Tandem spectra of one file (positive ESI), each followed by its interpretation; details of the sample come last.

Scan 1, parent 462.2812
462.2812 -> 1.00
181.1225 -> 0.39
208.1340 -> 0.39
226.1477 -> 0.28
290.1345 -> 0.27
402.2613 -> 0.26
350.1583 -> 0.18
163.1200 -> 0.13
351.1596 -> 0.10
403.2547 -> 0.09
Losses from the precursor: C2H4O2 to 402.2613. Eluted at 7.6 min.

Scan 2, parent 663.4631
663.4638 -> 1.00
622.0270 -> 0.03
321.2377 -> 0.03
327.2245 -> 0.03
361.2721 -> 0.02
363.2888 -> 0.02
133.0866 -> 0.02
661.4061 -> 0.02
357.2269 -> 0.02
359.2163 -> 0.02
Tentative composition C33H68NaO11+. Another ion of the same compound would help confirm this. Eluted at 7.6 min.

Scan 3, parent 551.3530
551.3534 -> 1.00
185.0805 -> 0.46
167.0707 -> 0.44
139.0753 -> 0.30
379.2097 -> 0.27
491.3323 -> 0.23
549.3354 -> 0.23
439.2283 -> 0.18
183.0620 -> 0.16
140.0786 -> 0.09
C29H52NaO8+; most likely C29H52O8 as [M+Na]+. No structure assigned. Eluted at 9.1 min.
Assigned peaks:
  551.3534: C29H52NaO8+ (precursor)
  491.3323: C27H48NaO6+ (C2H4O2 lost)
  439.2283: C21H36NaO8+
  379.2097: C19H32NaO6+
  183.0620: C7H12NaO4+
  167.0707: C9H11O3+
  139.0753: C8H11O2+

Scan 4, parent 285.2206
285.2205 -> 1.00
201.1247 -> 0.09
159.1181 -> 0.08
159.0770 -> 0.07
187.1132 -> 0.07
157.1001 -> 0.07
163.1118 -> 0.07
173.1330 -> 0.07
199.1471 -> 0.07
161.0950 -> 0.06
Tentative composition C20H29O+. A better scan would help confirm this. Eluted at 7.8 min.
Assigned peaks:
  285.2205: C20H29O+ (precursor)
  199.1471: C15H19+ (C5H10O lost)
  187.1132: C13H15O+ (C7H14 lost)
  173.1330: C13H17+
  163.1118: C11H15O+
  161.0950: C11H13O+
  159.1181: C12H15+
  157.1001: C12H13+

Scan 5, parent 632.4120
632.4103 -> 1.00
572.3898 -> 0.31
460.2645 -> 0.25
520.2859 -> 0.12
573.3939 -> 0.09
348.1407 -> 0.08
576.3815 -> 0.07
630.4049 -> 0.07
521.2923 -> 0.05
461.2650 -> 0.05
Tentative composition C34H59NNaO8+. Eluted at 8.6 min.
Assigned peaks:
  632.4103: C34H59NNaO8+ (precursor)
  576.3815: C31H55NNaO7+ (C3H4O lost)
  572.3898: C32H55NNaO6+ (C2H4O2 lost)
  520.2859: C26H43NNaO8+
  460.2645: C24H39NNaO6+
  348.1407: C16H23NNaO6+

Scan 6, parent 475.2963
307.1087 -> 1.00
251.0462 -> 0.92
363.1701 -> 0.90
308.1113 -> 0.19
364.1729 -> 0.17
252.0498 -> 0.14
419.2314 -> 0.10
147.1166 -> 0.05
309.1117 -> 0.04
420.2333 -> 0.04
Tentatively bis(2,4-ditert-butylphenyl) hydrogen phosphate, CC(C)(C)c1ccc(OP(=O)(O)Oc2ccc(C(C)(C)C)cc2C(C)(C)C)c(C(C)(C)C)c1 (C28H43O4P, [M+H]+). Class: Organic phosphoric acids and derivatives. Eluted at 8.0 min.
Assigned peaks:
  419.2314: C24H36O4P+ (C4H8 lost)
  363.1701: C20H28O4P+
  307.1087: C16H20O4P+
  251.0462: C12H12O4P+
  147.1166: C11H15+
Structure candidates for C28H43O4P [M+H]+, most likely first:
  bis(2,4-ditert-butylphenyl) hydrogen phosphate, CC(C)(C)c1ccc(OP(=O)(O)Oc2ccc(C(C)(C)C)cc2C(C)(C)C)c(C(C)(C)C)c1: 57%
  other: 43%

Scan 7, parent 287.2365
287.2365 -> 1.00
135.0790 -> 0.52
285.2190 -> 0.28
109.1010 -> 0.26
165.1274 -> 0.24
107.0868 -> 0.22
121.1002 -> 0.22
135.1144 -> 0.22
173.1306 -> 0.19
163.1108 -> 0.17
Tentative composition C20H31O+. Eluted at 8.4 min.
Assigned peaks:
  287.2365: C20H31O+ (precursor)
  173.1306: C13H17+
  165.1274: C11H17O+
  163.1108: C11H15O+
  135.0790: C9H11O+
  121.1002: C9H13+
  109.1010: C8H13+
  107.0868: C8H11+

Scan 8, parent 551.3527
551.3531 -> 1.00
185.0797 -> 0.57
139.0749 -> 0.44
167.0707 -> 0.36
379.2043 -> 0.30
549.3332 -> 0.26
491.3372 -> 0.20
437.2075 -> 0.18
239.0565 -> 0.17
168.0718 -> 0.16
C29H52NaO8+; most likely C29H52O8 as [M+Na]+. No structure assigned. A better scan would help confirm this. Eluted at 9.1 min.
Assigned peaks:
  551.3531: C29H52NaO8+ (precursor)
  239.0565: C11H11O6+
  167.0707: C9H11O3+

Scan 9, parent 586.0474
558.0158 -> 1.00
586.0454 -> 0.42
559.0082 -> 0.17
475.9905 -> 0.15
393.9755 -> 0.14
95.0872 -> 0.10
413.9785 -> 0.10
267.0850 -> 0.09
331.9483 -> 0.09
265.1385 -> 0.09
Losses from the precursor: C2H4 to 558.0158. By mass alone: 95.0872 C7H11+. Eluted at 9.2 min.

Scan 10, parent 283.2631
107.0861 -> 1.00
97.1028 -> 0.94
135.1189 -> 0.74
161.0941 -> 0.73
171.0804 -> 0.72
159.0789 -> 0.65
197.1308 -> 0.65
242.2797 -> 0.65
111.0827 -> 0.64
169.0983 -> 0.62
Tentative composition C18H35O2+. Much of the strong signal is not assigned to this ion. Eluted at 8.0 min.

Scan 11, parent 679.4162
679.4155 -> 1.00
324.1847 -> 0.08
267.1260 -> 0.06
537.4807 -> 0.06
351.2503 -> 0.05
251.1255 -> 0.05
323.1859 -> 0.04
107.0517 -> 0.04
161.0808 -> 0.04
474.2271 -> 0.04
Likely CC(C)(C)c1cc(CCC(=O)OCC(CO)(CO)COC(=O)CCc2cc(C(C)(C)C)c(O)c(C(C)(C)C)c2)cc(C(C)(C)C)c1O (C39H60O8, [M+Na]+). Class: Benzene and substituted derivatives. Another ion of the same compound would help confirm this. Eluted at 8.3 min.
Assigned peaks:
  679.4155: C39H60NaO8+ (precursor)
  267.1260: C14H19O5+
  161.0808: C7H13O4+

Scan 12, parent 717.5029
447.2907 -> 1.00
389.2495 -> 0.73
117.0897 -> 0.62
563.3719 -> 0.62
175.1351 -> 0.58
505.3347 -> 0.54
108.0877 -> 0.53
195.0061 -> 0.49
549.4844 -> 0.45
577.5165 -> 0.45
Tentative composition C39H74O9P+. A better scan would help confirm this. Eluted at 9.2 min.
Assigned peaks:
  563.3719: C29H56O8P+
  117.0897: C6H13O2+
Structure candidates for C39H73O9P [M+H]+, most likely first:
  CCCCCCC=CCCCCCCCCCC(=O)OC(COC(=O)CCCCCCCC=CCCCCCC)COP(=O)(O)OCCO: 13%
  Phosphatidyl ethanol, CCCCCCC=CCCCCCCCC(=O)OC(COC(=O)CCCCCCCC=CCCCCCCCC)COP(=O)(O)OCCO: 8%
  other: 79%

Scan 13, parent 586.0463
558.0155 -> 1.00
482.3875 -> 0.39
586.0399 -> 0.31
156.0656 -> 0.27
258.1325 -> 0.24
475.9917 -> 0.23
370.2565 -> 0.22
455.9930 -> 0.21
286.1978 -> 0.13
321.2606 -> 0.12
Losses from the precursor: C2H4 to 558.0155. Eluted at 9.1 min.

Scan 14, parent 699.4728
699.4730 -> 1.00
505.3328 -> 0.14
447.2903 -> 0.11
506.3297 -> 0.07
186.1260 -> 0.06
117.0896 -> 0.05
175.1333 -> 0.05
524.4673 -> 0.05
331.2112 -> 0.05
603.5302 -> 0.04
Unassigned. Eluted at 9.0 min.

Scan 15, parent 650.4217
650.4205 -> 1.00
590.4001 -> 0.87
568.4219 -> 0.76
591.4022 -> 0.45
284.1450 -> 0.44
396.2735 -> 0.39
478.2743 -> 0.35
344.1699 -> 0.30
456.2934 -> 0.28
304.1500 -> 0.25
C34H61NNaO9+; most likely C34H61NO9 as [M+Na]+. No structure assigned. Class: Carboxylic acids and derivatives. A better scan would help confirm this. Eluted at 9.0 min.
Assigned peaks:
  650.4205: C34H61NNaO9+ (precursor)
  590.4001: C32H57NNaO7+ (C2H4O2 lost)
  478.2743: C24H41NNaO7+
  304.1500: C15H23NNaO4+

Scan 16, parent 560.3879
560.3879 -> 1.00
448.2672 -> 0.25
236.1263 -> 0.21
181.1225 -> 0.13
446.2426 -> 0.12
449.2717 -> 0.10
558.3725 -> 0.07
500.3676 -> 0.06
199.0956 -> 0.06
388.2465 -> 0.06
C31H55NNaO6+; most likely C31H55NO6 as [M+Na]+. No structure assigned. A better scan would help confirm this. Eluted at 9.3 min.
Assigned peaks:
  560.3879: C31H55NNaO6+ (precursor)
  500.3676: C29H51NNaO4+ (C2H4O2 lost)
  448.2672: C23H39NNaO6+
  388.2465: C21H35NNaO4+
  181.1225: C11H17O2+

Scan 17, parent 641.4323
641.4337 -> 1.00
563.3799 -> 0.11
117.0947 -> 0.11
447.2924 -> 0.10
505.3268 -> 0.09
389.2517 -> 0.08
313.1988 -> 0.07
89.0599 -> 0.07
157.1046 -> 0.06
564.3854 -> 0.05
By mass alone: 89.0599 C4H9O2+. Eluted at 8.5 min.

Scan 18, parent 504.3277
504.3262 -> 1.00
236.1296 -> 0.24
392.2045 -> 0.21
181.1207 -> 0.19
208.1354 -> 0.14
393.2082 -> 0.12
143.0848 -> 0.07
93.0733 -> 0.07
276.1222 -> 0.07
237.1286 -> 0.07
C27H47NNaO6+; most likely C27H47NO6 as [M+Na]+. No structure assigned. A better scan would help confirm this. Eluted at 8.4 min.
Assigned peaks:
  504.3262: C27H47NNaO6+ (precursor)
  392.2045: C19H31NNaO6+
  237.1286: C17H17O+
  236.1296: C13H18NO3+
  208.1354: C12H18NO2+

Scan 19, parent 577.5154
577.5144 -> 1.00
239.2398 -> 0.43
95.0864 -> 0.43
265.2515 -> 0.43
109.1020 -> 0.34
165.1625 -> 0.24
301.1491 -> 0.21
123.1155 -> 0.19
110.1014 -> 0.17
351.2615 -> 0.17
Tentative composition C37H69O4+. Eluted at 9.3 min.

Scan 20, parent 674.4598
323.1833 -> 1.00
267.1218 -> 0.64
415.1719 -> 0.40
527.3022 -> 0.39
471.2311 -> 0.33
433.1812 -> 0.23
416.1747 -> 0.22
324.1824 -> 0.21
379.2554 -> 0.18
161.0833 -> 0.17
Ion formula C39H64NO8+; adduct and structure open. Class: Benzene and substituted derivatives. A better scan would help confirm this. Eluted at 8.3 min.
Assigned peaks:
  433.1812: C23H29O8+
  324.1824: C17H26NO5+
  267.1218: C14H19O5+

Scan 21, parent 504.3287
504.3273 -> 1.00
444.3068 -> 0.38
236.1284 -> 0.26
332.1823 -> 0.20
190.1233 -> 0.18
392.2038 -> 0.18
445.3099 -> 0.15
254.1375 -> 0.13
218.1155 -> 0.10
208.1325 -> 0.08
Tentative composition C27H47NNaO6+. Eluted at 8.5 min.
Assigned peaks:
  504.3273: C27H47NNaO6+ (precursor)
  444.3068: C25H43NNaO4+ (C2H4O2 lost)
  392.2038: C19H31NNaO6+
  332.1823: C17H27NNaO4+
  190.1233: C12H16NO+

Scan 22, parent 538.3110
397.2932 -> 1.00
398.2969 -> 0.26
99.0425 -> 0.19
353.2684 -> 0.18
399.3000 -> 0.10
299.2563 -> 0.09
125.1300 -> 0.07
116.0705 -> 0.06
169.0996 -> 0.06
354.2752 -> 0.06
Tentative composition C25H49NO9P+. Eluted at 6.4 min.
Assigned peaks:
  397.2932: C23H41O5+
  353.2684: C21H37O4+
  299.2563: C18H35O3+
  116.0705: C5H10NO2+
  99.0425: C5H7O2+

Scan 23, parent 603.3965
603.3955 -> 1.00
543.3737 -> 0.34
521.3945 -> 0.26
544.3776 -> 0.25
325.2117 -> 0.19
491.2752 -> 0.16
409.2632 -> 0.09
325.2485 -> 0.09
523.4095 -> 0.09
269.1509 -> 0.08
Losses from the precursor: C2H4O2 to 543.3737. Eluted at 8.6 min.

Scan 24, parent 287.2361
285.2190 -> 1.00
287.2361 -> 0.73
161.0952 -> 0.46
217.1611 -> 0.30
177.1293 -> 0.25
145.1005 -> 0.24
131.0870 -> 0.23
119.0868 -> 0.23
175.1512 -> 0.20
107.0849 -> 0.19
Tentative composition C20H31O+. Eluted at 8.0 min.
Assigned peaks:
  287.2361: C20H31O+ (precursor)
  217.1611: C15H21O+ (C5H10 lost)
  177.1293: C12H17O+
  161.0952: C11H13O+
  145.1005: C11H13+
  131.0870: C10H11+
  119.0868: C9H11+
  107.0849: C8H11+

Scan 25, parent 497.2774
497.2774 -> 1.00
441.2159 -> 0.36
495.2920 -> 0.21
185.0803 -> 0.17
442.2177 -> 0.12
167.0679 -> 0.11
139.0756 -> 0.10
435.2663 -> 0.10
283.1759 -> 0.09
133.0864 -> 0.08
Ion formula C28H43NaO4P+; adduct and structure open. Another ion of the same compound would help confirm this. Eluted at 8.1 min.

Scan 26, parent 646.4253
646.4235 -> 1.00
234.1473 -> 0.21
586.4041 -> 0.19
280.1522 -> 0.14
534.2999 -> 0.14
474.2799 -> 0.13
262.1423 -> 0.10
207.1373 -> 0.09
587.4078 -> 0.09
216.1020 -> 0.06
Tentative composition C35H61NNaO8+. A better scan would help confirm this. Eluted at 9.3 min.
Assigned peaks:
  646.4235: C35H61NNaO8+ (precursor)
  586.4041: C33H57NNaO6+ (C2H4O2 lost)
  534.2999: C27H45NNaO8+
  474.2799: C25H41NNaO6+

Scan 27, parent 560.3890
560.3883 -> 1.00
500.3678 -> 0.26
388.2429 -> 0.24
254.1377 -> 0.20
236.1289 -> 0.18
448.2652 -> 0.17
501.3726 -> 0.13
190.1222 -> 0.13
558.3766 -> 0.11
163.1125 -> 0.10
C31H55NNaO6+; most likely C31H55NO6 as [M+Na]+. No structure assigned. Eluted at 9.4 min.
Assigned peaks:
  560.3883: C31H55NNaO6+ (precursor)
  500.3678: C29H51NNaO4+ (C2H4O2 lost)
  448.2652: C23H39NNaO6+
  388.2429: C21H35NNaO4+
  236.1289: C13H18NO3+
  163.1125: C11H15O+

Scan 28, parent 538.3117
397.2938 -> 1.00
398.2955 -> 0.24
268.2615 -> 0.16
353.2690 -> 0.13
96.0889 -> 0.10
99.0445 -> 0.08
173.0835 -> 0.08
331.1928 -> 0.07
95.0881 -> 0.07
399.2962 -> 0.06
A weak lead: PE 20:1;O, C25H48NO9P, [M+H]+. Eluted at 6.4 min.
Assigned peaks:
  397.2938: C23H41O5+
  353.2690: C21H37O4+
  268.2615: C17H34NO+
  99.0445: C5H7O2+

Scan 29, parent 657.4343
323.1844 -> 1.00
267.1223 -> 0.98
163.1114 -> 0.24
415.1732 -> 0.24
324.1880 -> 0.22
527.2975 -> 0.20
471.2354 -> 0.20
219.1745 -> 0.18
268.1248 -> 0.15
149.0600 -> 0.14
Tentatively CC(C)(C)c1cc(CCC(=O)OCC(CO)(CO)COC(=O)CCc2cc(C(C)(C)C)c(O)c(C(C)(C)C)c2)cc(C(C)(C)C)c1O (C39H60O8, [M+H]+). Class: Benzene and substituted derivatives. Eluted at 8.3 min.
Assigned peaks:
  527.2975: C31H43O7+
  471.2354: C27H35O7+
  415.1732: C23H27O7+
  323.1844: C18H27O5+
  267.1223: C14H19O5+
  219.1745: C15H23O+
  163.1114: C11H15O+
  149.0600: C9H9O2+
Structure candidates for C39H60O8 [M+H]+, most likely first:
  CC(C)(C)c1cc(CCC(=O)OCC(CO)(CO)COC(=O)CCc2cc(C(C)(C)C)c(O)c(C(C)(C)C)c2)cc(C(C)(C)C)c1O: 65%
  CC(C)(C)c1cc(CCC(=O)OCC(C)(COC(=O)CCc2cc(C(C)(C)C)c(O)c(C(C)(C)C)c2)C(O)O)cc(C(C)(C)C)c1O: 7%
  other: 28%

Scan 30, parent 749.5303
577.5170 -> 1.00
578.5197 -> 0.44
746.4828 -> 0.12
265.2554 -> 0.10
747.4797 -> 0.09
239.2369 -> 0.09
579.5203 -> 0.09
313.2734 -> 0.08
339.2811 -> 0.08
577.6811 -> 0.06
C40H78O10P+; most likely C40H77O10P as [M+H]+. No structure assigned. Class: Glycerophospholipids. Eluted at 9.0 min.
Assigned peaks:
  313.2734: C19H37O3+
  265.2554: C18H33O+
  239.2369: C16H31O+

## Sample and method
Source given for the study: environmental samples
Mass spectrometer: maXis
Preparation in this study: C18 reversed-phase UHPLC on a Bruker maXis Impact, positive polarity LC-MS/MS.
Run details: material: bacterial isolate; setting: cave
Project: Cave Bacteria Metabolic Profiling
Tags: Cave Bacteria
MassIVE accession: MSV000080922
